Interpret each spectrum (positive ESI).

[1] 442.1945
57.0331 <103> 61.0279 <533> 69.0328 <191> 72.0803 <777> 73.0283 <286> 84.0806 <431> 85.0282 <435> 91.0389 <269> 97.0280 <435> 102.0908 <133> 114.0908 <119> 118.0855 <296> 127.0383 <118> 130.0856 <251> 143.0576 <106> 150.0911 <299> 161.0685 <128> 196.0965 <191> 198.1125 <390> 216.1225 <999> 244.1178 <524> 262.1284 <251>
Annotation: Likely formula C17H31NO12 ([M+H]+, ion C17H32NO12+). Retention 14.8 min.
Annotated peaks: m/z 57.0331 C3H5O+ | m/z 61.0279 C2H5O2+ | m/z 69.0328 C4H5O+ | m/z 72.0803 C4H10N+ | m/z 73.0283 C3H5O2+ | m/z 84.0806 C5H10N+ | m/z 85.0282 C4H5O2+ | m/z 91.0389 C3H7O3+ | m/z 97.0280 C5H5O2+ | m/z 102.0908 C5H12NO+ | m/z 114.0908 C6H12NO+ | m/z 118.0855 C5H12NO2+ | m/z 127.0383 C6H7O3+ | m/z 130.0856 C6H12NO2+ | m/z 150.0911 C9H12NO+ | m/z 196.0965 C10H14NO3+ | m/z 198.1125 C10H16NO3+ | m/z 216.1225 C10H18NO4+ | m/z 244.1178 C11H18NO5+ (C6H14O7 lost) | m/z 262.1284 C11H20NO6+ (C6H12O6 lost)

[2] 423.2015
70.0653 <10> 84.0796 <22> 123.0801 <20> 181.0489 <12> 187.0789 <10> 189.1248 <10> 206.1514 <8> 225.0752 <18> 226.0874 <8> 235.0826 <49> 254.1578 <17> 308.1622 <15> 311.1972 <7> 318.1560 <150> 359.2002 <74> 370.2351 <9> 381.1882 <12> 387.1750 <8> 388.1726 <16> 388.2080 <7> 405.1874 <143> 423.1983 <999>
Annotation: Likely formula C18H34N2O5S2 ([M+H]+, ion C18H35N2O5S2+). Likely class: Carboxylic acids and derivatives. A better scan would help confirm this. Retention 4.5 min.
Annotated peaks: m/z 70.0653 C4H8N+ | m/z 84.0796 C5H10N+ | m/z 123.0801 C8H11O+ | m/z 181.0489 C9H9O4+ | m/z 187.0789 C9H15O2S+ | m/z 318.1560 C15H28NO2S2+ (C3H7NO3 lost) | m/z 359.2002 C17H31N2O4S+ (CH4OS lost) | m/z 387.1750 C18H31N2O3S2+ (2 H2O lost) | m/z 405.1874 C18H33N2O4S2+ (H2O lost) | m/z 423.1983 C18H35N2O5S2+ precursor

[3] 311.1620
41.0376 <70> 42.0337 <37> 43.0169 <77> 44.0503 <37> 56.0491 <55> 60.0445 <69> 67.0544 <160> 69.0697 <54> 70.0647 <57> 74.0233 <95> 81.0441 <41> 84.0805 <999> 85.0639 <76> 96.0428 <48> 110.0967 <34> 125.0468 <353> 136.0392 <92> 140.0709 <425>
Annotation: Likely formula C15H22N2O5 ([M+H]+, ion C15H23N2O5+). Retention 5.3 min.
Possible structures for C15H22N2O5 [M+H]+ (probability): COc1c(C)n(CCCCC(NC(C)=O)C(=O)O)ccc1=O (in silico), p=10% | COc1cn(CCCCC(NC(C)=O)C(=O)O)c(C)cc1=O (in silico), p=3% | other, p=87%
Annotated peaks: m/z 41.0376 C3H5+ | m/z 43.0169 C2H3O+ | m/z 56.0491 C3H6N+ | m/z 60.0445 C2H6NO+ | m/z 67.0544 C5H7+ | m/z 69.0697 C5H9+ | m/z 70.0647 C4H8N+ | m/z 74.0233 C2H4NO2+ | m/z 81.0441 C4H5N2+ | m/z 84.0805 C5H10N+ | m/z 85.0639 C5H9O+ | m/z 125.0468 C6H7NO2+• | m/z 136.0392 C7H6NO2+ (C8H17NO3 lost) | m/z 140.0709 C7H10NO2+ (C8H13NO3 lost)

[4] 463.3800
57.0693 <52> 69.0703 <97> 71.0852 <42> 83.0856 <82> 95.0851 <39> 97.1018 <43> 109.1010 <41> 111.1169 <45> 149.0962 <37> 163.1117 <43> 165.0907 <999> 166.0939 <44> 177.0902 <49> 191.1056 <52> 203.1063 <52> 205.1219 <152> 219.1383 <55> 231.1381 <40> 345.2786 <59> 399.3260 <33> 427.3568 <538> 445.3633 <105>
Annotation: [M+H]+ of C29H50O4; a weak lead is Cc1c(C)c2c(c(C)c1O)CCC(C)(CCCC(C)CCCC(C)(O)CCCC(C)(C)O)O2 or something close to it. Retention 3.6 min.
Possible structures for C29H50O4 [M+H]+ (probability): Cc1c(C)c2c(c(C)c1O)CCC(C)(CCCC(C)CCCC(C)(O)CCCC(C)(C)O)O2, p=37% | CC1=C(C)C(=O)C(CCC(C)(O)CCCC(C)CCCC(C)CCCC(C)(C)O)=C(C)C1=O, p=10% | Cc1c(C)c2c(c(C)c1O)CCC(C)(CCCC(C)CC(O)CC(C)CCCC(C)(C)O)O2, p=9% | Cc1c(C)c2c(c(C)c1O)CC(O)C(C)(CCCC(C)CCCC(C)CCCC(C)CO)O2 (in silico), p=4% | other, p=40%
Annotated peaks: m/z 57.0693 C4H9+ | m/z 69.0703 C5H9+ | m/z 71.0852 C5H11+ | m/z 83.0856 C6H11+ | m/z 97.1018 C7H13+ | m/z 109.1010 C8H13+ | m/z 111.1169 C8H15+ | m/z 163.1117 C11H15O+ | m/z 165.0907 C10H13O2+ | m/z 177.0902 C11H13O2+ | m/z 191.1056 C12H15O2+ | m/z 203.1063 C13H15O2+ | m/z 205.1219 C13H17O2+ | m/z 219.1383 C14H19O2+ | m/z 231.1381 C15H19O2+ | m/z 345.2786 C23H37O2+ (C6H14O2 lost) | m/z 427.3568 C29H47O2+ (2 H2O lost)

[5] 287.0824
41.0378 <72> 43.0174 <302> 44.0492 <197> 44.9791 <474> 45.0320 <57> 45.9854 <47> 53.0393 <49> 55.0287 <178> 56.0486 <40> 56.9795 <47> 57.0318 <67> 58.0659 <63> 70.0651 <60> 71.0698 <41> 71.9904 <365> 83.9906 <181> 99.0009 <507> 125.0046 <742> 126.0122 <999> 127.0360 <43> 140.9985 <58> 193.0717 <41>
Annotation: Best ion formula, uncertain: C10H15N4O4S+. Retention 6.2 min.
Annotated peaks: m/z 41.0378 C3H5+ | m/z 43.0174 C2H3O+ | m/z 44.0492 C2H6N+ | m/z 44.9791 CHS+ | m/z 53.0393 C4H5+ | m/z 55.0287 C2H3N2+ | m/z 56.9795 C2HS+ | m/z 58.0659 C3H8N+ | m/z 70.0651 C4H8N+ | m/z 71.9904 C2H2NS+ | m/z 83.9906 C3H2NS+ | m/z 99.0009 C3H3N2S+ (C7H12N2O4 lost) | m/z 125.0046 C6H5OS+ (C4H10N4O3 lost) | m/z 126.0122 C4H4N3S+ (C6H11NO4 lost) | m/z 193.0717 C8H9N4O2+ (C2H6O2S lost)

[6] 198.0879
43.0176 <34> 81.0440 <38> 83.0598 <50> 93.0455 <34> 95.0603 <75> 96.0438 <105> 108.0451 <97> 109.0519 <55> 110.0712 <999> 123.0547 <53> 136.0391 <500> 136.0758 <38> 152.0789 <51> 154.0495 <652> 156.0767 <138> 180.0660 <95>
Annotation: [M+H]+ of C8H11N3O3; best candidate, uncertain: N-Acetylhistidine, CC(=O)NC(Cc1cnc[nH]1)C(=O)O. Retention 12.2 min.
Possible structures for C8H11N3O3 [M+H]+ (probability): N-Acetylhistidine, CC(=O)NC(Cc1cnc[nH]1)C(=O)O, p=60% | 2-acetamido-3-(1H-imidazol-2-yl)propanoic acid, CC(=O)NC(Cc1ncc[nH]1)C(=O)O (in silico), p=5% | 3-(1-acetylimidazol-2-yl)-2-aminopropanoic acid, CC(=O)n1ccnc1CC(N)C(=O)O, p=3% | other, p=32%
Annotated peaks: m/z 83.0598 C4H7N2+ (C4H5NO3 lost) | m/z 95.0603 C5H7N2+ (C3H5NO3 lost) | m/z 96.0438 C5H6NO+ (C3H6N2O2 lost) | m/z 110.0712 C5H8N3+ (C3H4O3 lost) | m/z 123.0547 C6H7N2O+ (C2H5NO2 lost) | m/z 136.0391 C7H6NO2+ (CH6N2O lost) | m/z 154.0495 C7H8NO3+ (CH4N2 lost) | m/z 156.0767 C6H10N3O2+ (C2H2O lost)

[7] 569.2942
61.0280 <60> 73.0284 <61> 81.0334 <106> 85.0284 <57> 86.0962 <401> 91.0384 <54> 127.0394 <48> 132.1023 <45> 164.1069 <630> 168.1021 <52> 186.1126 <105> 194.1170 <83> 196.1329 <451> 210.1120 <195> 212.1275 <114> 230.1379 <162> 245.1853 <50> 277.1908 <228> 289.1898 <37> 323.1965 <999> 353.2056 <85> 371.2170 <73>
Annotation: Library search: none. Formula: undetermined. Low-mass fragments fit 168.1021 C9H14NO2+, 164.1069 C10H14NO+, 91.0384 C3H7O3+, 86.0962 C5H12N+, 85.0284 C4H5O2+, 81.0334 C5H5O+, 73.0284 C3H5O2+, 61.0280 C2H5O2+. Often a marker: 86.0962 (leucine or isoleucine immonium); isomers are possible. Retention 4.6 min.

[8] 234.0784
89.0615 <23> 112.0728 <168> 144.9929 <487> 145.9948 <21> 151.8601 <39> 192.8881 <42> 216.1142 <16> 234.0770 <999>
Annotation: Likely formula C7H17NO4S ([M+Na]+, ion C7H17NNaO4S+). Likely class: Organic sulfonic acids and derivatives. A better scan would help confirm this. Retention 3.0 min.
Possible structures for C7H17NO4S [M+Na]+ (probability): C[N+](C)(CCO)CCCS(=O)(=O)[O-], p=44% | other, p=56%
Annotated peaks: m/z 112.0728 C4H11NNaO+ (C3H6O3S lost) | m/z 144.9929 C3H6NaO3S+ (C4H11NO lost) | m/z 234.0770 C7H17NNaO4S+ precursor

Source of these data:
Source: Mus musculus
MS platform: Agilent 6545 series quadrupole
Sample: mouse group: C; time: day 9; material: feces; strain: C57BL/6
Dataset: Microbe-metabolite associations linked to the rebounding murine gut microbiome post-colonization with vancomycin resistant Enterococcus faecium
